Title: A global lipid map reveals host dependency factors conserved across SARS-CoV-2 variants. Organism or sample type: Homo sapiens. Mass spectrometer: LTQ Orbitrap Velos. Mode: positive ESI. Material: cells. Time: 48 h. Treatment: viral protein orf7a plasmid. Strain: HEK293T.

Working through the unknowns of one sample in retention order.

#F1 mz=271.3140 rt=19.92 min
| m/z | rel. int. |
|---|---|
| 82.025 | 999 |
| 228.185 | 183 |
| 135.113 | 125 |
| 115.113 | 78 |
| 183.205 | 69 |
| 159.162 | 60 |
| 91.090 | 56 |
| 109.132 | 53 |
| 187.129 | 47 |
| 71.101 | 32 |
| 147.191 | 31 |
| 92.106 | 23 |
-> Unassigned.

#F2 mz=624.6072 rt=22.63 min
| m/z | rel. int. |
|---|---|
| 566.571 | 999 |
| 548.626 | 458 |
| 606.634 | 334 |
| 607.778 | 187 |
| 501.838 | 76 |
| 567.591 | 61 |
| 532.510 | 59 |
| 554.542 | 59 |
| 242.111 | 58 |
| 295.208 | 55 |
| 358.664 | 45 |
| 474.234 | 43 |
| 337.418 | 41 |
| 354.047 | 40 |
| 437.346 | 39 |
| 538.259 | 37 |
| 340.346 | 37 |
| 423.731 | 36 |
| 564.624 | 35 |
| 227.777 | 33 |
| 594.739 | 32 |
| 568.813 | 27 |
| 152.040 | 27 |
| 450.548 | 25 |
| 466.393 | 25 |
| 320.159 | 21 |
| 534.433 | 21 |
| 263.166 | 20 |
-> Reads as inorganic or metal-containing ion. Confidence 0.65.

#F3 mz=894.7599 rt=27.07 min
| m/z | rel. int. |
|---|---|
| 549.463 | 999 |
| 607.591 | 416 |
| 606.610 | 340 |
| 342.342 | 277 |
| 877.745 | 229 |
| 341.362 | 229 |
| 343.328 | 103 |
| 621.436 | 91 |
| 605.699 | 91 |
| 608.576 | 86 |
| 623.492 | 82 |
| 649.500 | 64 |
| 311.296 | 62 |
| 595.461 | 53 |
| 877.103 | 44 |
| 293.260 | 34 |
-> Ion formula probably C57H100NO6+.
